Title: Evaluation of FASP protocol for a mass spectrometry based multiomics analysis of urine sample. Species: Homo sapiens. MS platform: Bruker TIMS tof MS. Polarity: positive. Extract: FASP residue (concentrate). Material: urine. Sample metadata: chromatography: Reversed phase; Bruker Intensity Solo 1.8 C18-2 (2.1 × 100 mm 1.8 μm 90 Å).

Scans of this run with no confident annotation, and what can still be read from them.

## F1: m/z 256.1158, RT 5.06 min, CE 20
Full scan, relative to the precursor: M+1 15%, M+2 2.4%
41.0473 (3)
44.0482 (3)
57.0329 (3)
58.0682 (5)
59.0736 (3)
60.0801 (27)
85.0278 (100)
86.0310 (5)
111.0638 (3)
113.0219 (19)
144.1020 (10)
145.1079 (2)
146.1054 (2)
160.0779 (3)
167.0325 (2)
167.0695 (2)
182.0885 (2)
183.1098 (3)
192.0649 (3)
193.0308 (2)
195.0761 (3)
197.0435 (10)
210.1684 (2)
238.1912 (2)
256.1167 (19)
Tentatively 2-furoylcarnitine, C[N+](C)(C)CC(CC(=O)[O-])OC(=O)c1ccco1 (C12H17NO5, [M+H]+).
Assigned peaks: m/z 256.1167 C12H18NO5+ precursor; m/z 197.0435 C9H9O5+ (loss of C3H9N); m/z 113.0219 C5H5O3+; m/z 85.0278 C4H5O2+; m/z 60.0801 C3H10N+
Possible structures for C12H17NO5 [M+H]+ (probability): 2-furoylcarnitine, C[N+](C)(C)CC(CC(=O)[O-])OC(=O)c1ccco1 (0.62); something else (0.38)

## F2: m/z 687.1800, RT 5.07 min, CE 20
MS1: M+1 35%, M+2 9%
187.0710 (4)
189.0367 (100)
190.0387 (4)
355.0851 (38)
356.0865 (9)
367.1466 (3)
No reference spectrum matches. Tentative formulas, best first: C39H28N4NaO7+ (score 0.15, explains 83%).

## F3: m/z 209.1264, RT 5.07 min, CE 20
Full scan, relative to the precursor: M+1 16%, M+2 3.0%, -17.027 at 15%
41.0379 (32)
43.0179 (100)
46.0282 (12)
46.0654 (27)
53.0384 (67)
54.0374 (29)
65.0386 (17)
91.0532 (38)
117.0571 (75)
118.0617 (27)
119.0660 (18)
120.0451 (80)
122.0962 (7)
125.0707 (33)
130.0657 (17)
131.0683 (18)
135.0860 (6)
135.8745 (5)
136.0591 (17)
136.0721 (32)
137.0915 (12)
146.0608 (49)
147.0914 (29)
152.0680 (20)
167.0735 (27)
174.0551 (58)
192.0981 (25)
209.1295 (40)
Ion formula C11H17N2O2+; adduct and structure open.

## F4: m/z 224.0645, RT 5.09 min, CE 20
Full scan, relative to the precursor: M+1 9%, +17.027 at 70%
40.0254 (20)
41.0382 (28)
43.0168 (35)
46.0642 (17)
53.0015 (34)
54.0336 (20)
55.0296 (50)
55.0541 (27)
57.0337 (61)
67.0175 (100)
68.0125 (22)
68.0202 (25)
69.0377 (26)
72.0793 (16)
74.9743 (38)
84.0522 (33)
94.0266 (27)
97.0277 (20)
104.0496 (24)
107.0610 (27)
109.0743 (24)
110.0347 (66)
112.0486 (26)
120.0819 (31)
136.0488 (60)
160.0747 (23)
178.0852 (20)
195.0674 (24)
Ion formula probably C9H10N3O4+.
Assigned peaks: m/z 136.0488 C6H6N3O+ (loss of C3H4O3); m/z 110.0347 C4H4N3O+; m/z 109.0743 C6H9N2+; m/z 104.0496 C7H6N+; m/z 97.0277 C5H5O2+; m/z 68.0125 C3H2NO+; m/z 67.0175 C4H3O+; m/z 57.0337 C3H5O+; m/z 55.0541 C4H7+; m/z 55.0296 C2H3N2+; m/z 54.0336 C3H4N+; m/z 53.0015 C3HO+; m/z 43.0168 C2H3O+; m/z 41.0382 C3H5+

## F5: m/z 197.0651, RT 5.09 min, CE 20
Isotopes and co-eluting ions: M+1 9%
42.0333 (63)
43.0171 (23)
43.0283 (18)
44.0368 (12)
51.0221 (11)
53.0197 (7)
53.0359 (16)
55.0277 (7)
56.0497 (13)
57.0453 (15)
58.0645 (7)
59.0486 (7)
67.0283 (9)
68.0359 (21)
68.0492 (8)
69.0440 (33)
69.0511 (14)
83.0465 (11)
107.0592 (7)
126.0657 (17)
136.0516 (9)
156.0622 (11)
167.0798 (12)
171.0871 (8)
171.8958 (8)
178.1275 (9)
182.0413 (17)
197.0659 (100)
Ion C7H9N4O3+, likely [M+H]+ of C7H8N4O3; structure open.
Assigned peaks: m/z 197.0659 C7H9N4O3+ precursor; m/z 182.0413 C6H6N4O3+•; m/z 156.0622 C5H8N4O2+•; m/z 126.0657 C5H8N3O+ (loss of C2HNO2); m/z 107.0592 C6H7N2+ (loss of CH2N2O3); m/z 69.0440 C3H5N2+; m/z 68.0492 C4H6N+; m/z 67.0283 C3H3N2+; m/z 59.0486 C3H7O+; m/z 57.0453 C2H5N2+; m/z 56.0497 C3H6N+; m/z 51.0221 C4H3+; m/z 43.0171 C2H3O+; m/z 42.0333 C2H4N+
Possible structures for C7H8N4O3 [M+H]+ (probability): 6,8-dihydroxy-3,7-dimethylpurin-2-one, Cn1c(=O)[nH]c(=O)c2c1[nH]c(=O)n2C (0.17); COc1nc2[nH]c(O)nc2c(=O)n1C (in silico) (0.05); Cn1c(=O)[nH]c(=O)c2[nH]c(=O)n(C)c21 (0.03); something else (0.75)

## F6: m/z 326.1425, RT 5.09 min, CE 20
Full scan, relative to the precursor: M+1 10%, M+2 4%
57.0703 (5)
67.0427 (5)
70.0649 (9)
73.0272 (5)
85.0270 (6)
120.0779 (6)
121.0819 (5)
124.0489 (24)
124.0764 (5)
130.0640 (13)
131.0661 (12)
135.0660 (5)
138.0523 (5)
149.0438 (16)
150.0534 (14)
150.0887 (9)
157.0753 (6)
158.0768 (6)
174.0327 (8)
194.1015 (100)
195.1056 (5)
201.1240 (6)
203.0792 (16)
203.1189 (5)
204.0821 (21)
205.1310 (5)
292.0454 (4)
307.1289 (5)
Ion formula probably C13H20N5O5+. Class: Purine nucleosides.
Assigned peaks: m/z 203.0792 C11H11N2O2+; m/z 157.0753 C10H9N2+; m/z 150.0534 C8H8NO2+; m/z 135.0660 C6H7N4+; m/z 130.0640 C9H8N+; m/z 124.0489 C5H6N3O+; m/z 85.0270 C4H5O2+; m/z 73.0272 C3H5O2+; m/z 70.0649 C4H8N+; m/z 57.0703 C4H9+

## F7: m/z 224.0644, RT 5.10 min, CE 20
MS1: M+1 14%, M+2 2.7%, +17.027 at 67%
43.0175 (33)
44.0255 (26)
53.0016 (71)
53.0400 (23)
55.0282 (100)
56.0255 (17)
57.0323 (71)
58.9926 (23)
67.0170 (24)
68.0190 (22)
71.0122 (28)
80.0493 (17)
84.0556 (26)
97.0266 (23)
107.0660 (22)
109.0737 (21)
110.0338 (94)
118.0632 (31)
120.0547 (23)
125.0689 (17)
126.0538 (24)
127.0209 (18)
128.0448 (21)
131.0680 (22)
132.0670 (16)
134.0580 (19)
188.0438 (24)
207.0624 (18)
Ion formula probably C9H10N3O4+.
Assigned peaks: m/z 207.0624 C9H9N3O3+•; m/z 188.0438 C9H6N3O2+ (loss of 2 H2O); m/z 132.0670 C8H8N2+•; m/z 128.0448 C4H6N3O2+ (loss of C5H4O2); m/z 126.0538 C6H8NO2+ (loss of C3H2N2O2); m/z 120.0547 C6H6N3+; m/z 110.0338 C4H4N3O+; m/z 97.0266 C3H3N3O+•; m/z 84.0556 C3H6N3+; m/z 80.0493 C5H6N+; m/z 71.0122 C3H3O2+; m/z 67.0170 C4H3O+; m/z 57.0323 C3H5O+; m/z 55.0282 C2H3N2+; m/z 53.0016 C3HO+; m/z 43.0175 C2H3O+

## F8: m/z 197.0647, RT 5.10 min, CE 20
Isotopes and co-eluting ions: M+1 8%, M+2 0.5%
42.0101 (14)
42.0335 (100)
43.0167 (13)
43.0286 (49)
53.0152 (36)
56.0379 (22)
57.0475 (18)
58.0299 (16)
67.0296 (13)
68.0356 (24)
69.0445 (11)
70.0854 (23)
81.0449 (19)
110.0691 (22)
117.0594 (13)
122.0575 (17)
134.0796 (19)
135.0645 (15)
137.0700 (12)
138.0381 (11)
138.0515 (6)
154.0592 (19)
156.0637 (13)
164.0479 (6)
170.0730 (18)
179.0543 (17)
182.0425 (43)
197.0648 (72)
Ion formula probably C7H9N4O3+.
Assigned peaks: m/z 197.0648 C7H9N4O3+ precursor; m/z 182.0425 C6H6N4O3+•; m/z 179.0543 C7H7N4O2+ (loss of H2O); m/z 156.0637 C5H8N4O2+•; m/z 154.0592 C6H8N3O2+ (loss of HNCO); m/z 122.0575 C5H6N4+•; m/z 81.0449 C4H5N2+; m/z 69.0445 C3H5N2+; m/z 43.0167 C2H3O+; m/z 42.0335 C2H4N+
Possible structures for C7H8N4O3 [M+H]+ (probability): 6,8-dihydroxy-3,7-dimethylpurin-2-one, Cn1c(=O)[nH]c(=O)c2c1[nH]c(=O)n2C (0.07); Cn1c(=O)n(C)c2c(=O)[nH]c(=O)[nH]c21 (0.05); something else (0.88)

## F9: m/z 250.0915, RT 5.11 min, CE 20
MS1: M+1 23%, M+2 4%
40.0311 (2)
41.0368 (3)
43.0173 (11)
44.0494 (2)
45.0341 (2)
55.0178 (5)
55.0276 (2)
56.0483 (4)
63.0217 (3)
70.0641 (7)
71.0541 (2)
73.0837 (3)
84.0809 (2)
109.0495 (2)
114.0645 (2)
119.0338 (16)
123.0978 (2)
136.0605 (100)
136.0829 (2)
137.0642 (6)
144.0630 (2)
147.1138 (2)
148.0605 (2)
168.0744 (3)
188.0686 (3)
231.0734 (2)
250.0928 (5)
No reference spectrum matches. Tentative formulas, best first: C10H12N5O3+ (score 0.39, explains 53%). Fragments with one fitting formula: 136.0605 C5H6N5+, 70.0641 C4H8N+, 55.0178 C3H3O+, 43.0173 C2H3O+. Possible markers: 136.0605 (protonated adenine).

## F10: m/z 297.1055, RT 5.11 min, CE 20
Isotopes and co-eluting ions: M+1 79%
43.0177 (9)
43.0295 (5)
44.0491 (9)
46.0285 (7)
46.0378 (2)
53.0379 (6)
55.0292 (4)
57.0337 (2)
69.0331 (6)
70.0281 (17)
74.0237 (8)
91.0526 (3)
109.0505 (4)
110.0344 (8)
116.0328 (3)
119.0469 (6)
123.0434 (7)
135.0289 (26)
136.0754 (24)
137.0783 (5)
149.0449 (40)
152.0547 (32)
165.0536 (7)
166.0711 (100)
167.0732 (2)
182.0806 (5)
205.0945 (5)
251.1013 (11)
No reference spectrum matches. No confident formula. Precursor loses CH2O2 to 251.1013. Fragments with one fitting formula: 166.0711 C6H8N5O+, 149.0449 C6H5N4O+, 135.0289 C5H3N4O+, 123.0434 C7H7O2+, 110.0344 C4H4N3O+, 70.0281 C3H4NO+, 69.0331 C4H5O+, 53.0379 C4H5+, 44.0491 C2H6N+, 43.0177 C2H3O+.

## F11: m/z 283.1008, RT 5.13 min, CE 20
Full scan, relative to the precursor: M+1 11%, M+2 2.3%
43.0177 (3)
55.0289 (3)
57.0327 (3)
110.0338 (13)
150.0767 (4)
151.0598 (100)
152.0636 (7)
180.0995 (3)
Tentatively 1-Methylinosine, Cn1cnc2c(ncn2C2OC(CO)C(O)C2O)c1=O (C11H14N4O5, [M+H]+). Class: Purine nucleosides.
Assigned peaks: m/z 151.0598 C6H7N4O+; m/z 110.0338 C4H4N3O+
Possible structures for C11H14N4O5 [M+H]+ (probability): 1-Methylinosine, Cn1cnc2c(ncn2C2OC(CO)C(O)C2O)c1=O (0.51); 6-O-methylinosine, COc1ncnc2c1ncn2C1OC(CO)C(O)C1O (0.10); something else (0.39)

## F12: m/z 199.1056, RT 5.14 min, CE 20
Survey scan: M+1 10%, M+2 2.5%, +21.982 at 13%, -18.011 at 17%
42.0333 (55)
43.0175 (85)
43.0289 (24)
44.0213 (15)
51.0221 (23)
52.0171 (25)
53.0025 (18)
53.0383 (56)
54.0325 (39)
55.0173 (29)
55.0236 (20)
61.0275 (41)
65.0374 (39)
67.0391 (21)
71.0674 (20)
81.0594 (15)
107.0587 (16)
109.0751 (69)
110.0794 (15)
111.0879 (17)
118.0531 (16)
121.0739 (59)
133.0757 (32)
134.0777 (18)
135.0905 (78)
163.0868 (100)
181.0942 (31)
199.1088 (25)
Ion C9H15N2O3+, likely [M+H]+ of C9H14N2O3; structure open. Class: Diazines.
Assigned peaks: m/z 135.0905 C8H11N2+ (loss of CH2O2 + H2O); m/z 133.0757 C8H9N2+ (loss of CH6O3); m/z 109.0751 C6H9N2+ (loss of C3H6O3); m/z 107.0587 C6H7N2+ (loss of C3H8O3); m/z 65.0374 C5H5+; m/z 61.0275 C2H5O2+; m/z 55.0173 C3H3O+; m/z 54.0325 C3H4N+; m/z 53.0383 C4H5+; m/z 53.0025 C3HO+; m/z 52.0171 C3H2N+; m/z 51.0221 C4H3+; m/z 43.0175 C2H3O+; m/z 42.0333 C2H4N+
Possible structures for C9H14N2O3 [M+H]+ (probability): 2-Methyl-3-(2',3',4'-trihydroxybutyl)pyrazine, Cc1nccnc1CC(O)C(O)CO (0.28); 4-(6-methylpyrazin-2-yl)butane-1,2,3-triol, Cc1cncc(CC(O)C(O)CO)n1 (0.14); something else (0.58)

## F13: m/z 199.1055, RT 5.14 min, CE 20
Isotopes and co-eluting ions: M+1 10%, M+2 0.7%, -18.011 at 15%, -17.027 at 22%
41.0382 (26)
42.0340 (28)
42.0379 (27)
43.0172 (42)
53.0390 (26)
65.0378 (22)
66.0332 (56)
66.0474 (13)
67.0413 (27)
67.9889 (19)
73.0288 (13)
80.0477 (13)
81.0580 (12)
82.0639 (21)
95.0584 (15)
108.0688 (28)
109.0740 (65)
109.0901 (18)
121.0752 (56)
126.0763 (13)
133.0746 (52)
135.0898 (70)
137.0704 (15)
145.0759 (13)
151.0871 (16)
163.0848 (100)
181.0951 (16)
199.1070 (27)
Ion formula probably C9H15N2O3+.
Assigned peaks: m/z 199.1070 C9H15N2O3+ precursor; m/z 181.0951 C9H13N2O2+ (loss of H2O); m/z 163.0848 C9H11N2O+ (loss of 2 H2O); m/z 145.0759 C9H9N2+ (loss of 3 H2O); m/z 137.0704 C7H9N2O+ (loss of C2H6O2); m/z 135.0898 C8H11N2+ (loss of CH2O2 + H2O); m/z 133.0746 C8H9N2+ (loss of CH6O3); m/z 121.0752 C7H9N2+ (loss of C2H6O3); m/z 82.0639 C5H8N+; m/z 73.0288 C3H5O2+; m/z 67.9889 C3O2+•; m/z 66.0332 C4H4N+; m/z 65.0378 C5H5+; m/z 53.0390 C4H5+; m/z 43.0172 C2H3O+; m/z 42.0340 C2H4N+; m/z 41.0382 C3H5+

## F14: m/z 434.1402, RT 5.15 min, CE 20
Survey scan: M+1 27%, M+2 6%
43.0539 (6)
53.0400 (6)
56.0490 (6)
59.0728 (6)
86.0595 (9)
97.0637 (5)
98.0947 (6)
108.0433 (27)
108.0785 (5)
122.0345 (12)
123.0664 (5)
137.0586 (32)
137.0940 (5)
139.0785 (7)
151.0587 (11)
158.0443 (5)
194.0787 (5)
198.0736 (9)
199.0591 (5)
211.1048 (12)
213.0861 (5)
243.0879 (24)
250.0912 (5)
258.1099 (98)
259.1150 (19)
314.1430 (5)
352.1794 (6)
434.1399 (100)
Ion formula probably C21H24NO9+.
Assigned peaks: m/z 434.1399 C21H24NO9+ precursor; m/z 258.1099 C15H16NO3+; m/z 250.0912 C9H16NO7+; m/z 243.0879 C14H13NO3+•; m/z 199.0591 C9H11O5+; m/z 158.0443 C6H8NO4+; m/z 151.0587 C5H11O5+; m/z 137.0586 C8H9O2+; m/z 122.0345 C7H6O2+•; m/z 108.0433 C6H6NO+; m/z 97.0637 C6H9O+; m/z 86.0595 C4H8NO+; m/z 56.0490 C3H6N+; m/z 43.0539 C3H7+

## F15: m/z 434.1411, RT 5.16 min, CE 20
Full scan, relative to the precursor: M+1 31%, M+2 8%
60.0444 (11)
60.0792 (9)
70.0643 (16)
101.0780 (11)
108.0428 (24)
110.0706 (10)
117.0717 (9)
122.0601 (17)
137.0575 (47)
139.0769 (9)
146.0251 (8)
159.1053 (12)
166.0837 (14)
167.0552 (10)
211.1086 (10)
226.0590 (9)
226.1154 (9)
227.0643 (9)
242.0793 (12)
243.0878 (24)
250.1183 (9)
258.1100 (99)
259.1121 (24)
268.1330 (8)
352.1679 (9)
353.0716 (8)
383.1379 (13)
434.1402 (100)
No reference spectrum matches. No confident formula. Precursor loses C6H8O6 to 258.1100. Fragments with one fitting formula: 167.0552 C6H7N4O2+, 110.0706 C5H8N3+, 70.0643 C4H8N+, 60.0444 C2H6NO+. Possible markers: 70.0643 (proline immonium).

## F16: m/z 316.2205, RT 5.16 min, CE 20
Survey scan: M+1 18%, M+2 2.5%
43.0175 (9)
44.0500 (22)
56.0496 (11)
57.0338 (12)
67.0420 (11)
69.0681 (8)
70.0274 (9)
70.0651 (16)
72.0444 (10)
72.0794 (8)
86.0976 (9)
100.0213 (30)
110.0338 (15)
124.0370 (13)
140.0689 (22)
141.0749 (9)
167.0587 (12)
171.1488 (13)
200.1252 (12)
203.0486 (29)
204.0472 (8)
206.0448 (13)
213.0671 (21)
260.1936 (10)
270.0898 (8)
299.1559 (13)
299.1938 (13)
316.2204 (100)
Ion formula probably C15H30N3O4+. This spectrum alone may not be enough to confirm it.
Assigned peaks: m/z 316.2204 C15H30N3O4+ precursor; m/z 299.1938 C15H27N2O4+ (loss of NH3); m/z 171.1488 C9H19N2O+; m/z 140.0689 C7H10NO2+; m/z 110.0338 C4H4N3O+; m/z 72.0794 C4H10N+; m/z 72.0444 C3H6NO+; m/z 70.0651 C4H8N+; m/z 70.0274 C3H4NO+; m/z 57.0338 C3H5O+; m/z 56.0496 C3H6N+; m/z 44.0500 C2H6N+; m/z 43.0175 C2H3O+
Possible structures for C15H29N3O4 [M+H]+ (probability): CC(C)C(N)C(=O)NC(C(=O)NC(C(=O)O)C(C)C)C(C)C (0.41); something else (0.59)

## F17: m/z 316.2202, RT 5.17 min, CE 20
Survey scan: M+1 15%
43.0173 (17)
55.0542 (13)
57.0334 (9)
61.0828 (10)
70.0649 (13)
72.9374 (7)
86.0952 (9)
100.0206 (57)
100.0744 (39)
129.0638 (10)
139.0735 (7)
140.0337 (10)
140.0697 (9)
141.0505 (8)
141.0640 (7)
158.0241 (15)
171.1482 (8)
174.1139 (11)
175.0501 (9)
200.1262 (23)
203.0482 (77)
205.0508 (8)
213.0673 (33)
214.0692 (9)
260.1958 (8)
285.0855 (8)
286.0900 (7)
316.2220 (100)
Ion formula probably C15H30N3O4+. This spectrum alone may not be enough to confirm it.

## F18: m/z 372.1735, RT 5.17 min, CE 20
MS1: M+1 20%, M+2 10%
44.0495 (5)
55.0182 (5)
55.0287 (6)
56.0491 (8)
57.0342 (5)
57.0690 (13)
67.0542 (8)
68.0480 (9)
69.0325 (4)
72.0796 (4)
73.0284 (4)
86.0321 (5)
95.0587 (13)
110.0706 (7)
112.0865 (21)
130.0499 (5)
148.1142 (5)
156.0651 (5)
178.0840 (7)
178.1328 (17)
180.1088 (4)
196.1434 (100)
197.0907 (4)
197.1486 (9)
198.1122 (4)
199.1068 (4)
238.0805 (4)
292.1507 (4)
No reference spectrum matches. Tentative formulas, best first: C16H26N3O7+ (score 0.53, explains 59%). Assuming C16H26N3O7+: peaks explained: 238.0805 C10H12N3O4+, 196.1434 C10H18N3O+, 178.1328 C10H16N3+, 178.0840 C10H12NO2+, 156.0651 C7H10NO3+, 130.0499 C5H8NO3+, 112.0865 C5H10N3+, 110.0706 C5H8N3+, 95.0587 C5H7N2+, 72.0796 C4H10N+, 68.0480 C4H6N+, 67.0542 C5H7+, 57.0690 C4H9+, 56.0491 C3H6N+, 55.0287 C2H3N2+, 55.0182 C3H3O+, 44.0495 C2H6N+. Precursor loses C6H8O6 to 196.1434.

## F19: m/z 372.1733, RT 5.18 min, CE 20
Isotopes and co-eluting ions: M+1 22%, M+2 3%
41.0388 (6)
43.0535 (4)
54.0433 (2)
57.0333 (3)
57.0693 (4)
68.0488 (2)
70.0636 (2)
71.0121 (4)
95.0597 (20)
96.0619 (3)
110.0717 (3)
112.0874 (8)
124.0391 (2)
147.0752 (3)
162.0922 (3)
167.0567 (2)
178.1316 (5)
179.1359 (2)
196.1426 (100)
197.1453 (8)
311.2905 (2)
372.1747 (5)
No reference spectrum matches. Tentative formulas, best first: C16H26N3O7+ (score 0.47, explains 70%). Precursor loses C6H8O6 to 196.1426. Fragments with one fitting formula: 95.0597 C5H7N2+, 41.0388 C3H5+.
